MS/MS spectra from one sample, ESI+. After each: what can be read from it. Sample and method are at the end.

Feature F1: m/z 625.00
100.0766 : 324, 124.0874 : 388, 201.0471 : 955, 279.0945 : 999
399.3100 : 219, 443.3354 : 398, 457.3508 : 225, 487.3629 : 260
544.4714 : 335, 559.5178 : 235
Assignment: Likely siloxane background ion. A better scan would help confirm this. Retention 890 s.

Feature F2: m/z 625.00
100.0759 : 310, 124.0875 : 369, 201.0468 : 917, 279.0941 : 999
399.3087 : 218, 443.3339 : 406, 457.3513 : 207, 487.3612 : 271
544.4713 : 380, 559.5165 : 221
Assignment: Likely siloxane background ion. A better scan would help confirm this. Retention 890 s.

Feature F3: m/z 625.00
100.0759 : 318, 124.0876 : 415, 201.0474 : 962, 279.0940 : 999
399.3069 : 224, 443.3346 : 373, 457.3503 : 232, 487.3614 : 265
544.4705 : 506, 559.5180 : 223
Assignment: Likely siloxane background ion. A better scan would help confirm this. Retention 890 s.

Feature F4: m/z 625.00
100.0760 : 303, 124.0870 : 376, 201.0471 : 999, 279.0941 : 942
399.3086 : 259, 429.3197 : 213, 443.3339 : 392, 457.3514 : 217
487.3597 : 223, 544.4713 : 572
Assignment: Likely siloxane background ion. A better scan would help confirm this. Retention 891 s.

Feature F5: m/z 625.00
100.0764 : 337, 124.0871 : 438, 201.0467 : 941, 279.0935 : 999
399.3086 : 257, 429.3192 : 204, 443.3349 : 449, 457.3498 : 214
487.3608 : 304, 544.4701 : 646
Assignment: Likely siloxane background ion. A better scan would help confirm this. Retention 891 s.

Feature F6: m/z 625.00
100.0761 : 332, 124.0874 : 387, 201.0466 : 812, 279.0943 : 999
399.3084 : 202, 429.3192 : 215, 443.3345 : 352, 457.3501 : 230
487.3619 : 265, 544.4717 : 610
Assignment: Likely siloxane background ion. A better scan would help confirm this. Retention 892 s.

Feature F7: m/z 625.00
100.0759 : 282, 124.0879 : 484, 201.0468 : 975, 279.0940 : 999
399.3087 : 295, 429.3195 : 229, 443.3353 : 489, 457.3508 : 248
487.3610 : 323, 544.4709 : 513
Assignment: Likely siloxane background ion. A better scan would help confirm this. Retention 892 s.

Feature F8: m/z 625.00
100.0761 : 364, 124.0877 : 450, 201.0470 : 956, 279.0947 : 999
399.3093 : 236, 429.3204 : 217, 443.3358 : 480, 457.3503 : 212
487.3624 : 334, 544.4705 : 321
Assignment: Likely siloxane background ion. A better scan would help confirm this. Retention 893 s.

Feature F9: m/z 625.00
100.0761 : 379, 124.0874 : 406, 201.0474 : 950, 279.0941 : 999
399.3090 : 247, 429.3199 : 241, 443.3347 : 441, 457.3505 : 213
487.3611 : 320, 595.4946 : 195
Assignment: Likely siloxane background ion. A better scan would help confirm this. Retention 893 s.

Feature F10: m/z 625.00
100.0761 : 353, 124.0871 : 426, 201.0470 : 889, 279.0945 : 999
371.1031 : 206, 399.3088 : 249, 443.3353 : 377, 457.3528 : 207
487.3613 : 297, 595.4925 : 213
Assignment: Likely siloxane background ion. A better scan would help confirm this. Retention 893 s.

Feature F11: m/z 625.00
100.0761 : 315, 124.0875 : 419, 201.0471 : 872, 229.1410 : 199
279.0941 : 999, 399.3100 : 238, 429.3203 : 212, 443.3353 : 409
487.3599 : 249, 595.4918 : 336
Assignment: Likely siloxane background ion. A better scan would help confirm this. Retention 894 s.

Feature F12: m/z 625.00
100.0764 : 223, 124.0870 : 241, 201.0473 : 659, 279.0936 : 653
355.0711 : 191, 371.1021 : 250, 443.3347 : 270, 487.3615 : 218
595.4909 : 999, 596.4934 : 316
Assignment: Likely siloxane background ion. A better scan would help confirm this. Retention 896 s.

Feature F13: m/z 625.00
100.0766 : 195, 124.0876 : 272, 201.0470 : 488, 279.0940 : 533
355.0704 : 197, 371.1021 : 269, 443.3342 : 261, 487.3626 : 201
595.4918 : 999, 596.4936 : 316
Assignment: Likely siloxane background ion. A better scan would help confirm this. Retention 896 s.

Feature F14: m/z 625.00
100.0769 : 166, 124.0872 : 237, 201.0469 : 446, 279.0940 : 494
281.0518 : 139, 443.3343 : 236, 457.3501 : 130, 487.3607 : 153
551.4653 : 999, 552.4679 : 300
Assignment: Likely siloxane background ion. A better scan would help confirm this. Retention 907 s.

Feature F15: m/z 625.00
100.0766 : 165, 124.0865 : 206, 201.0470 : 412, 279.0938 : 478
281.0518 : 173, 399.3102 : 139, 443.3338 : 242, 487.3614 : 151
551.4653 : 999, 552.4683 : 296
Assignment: Likely siloxane background ion. A better scan would help confirm this. Retention 908 s.

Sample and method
Source given for the study: cover crops
Preparation in this study: Root exudates from hydroponic cultures; Acquity UPLC (T3 column) with Xevo G2-XS Q-TOF, positive mode, DIA acquisition.
Sample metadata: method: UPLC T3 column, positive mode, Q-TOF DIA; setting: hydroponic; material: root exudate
Dataset: CoverCrop RootExudates LCMS/MS DIA
Tags: cover crops, root exudates
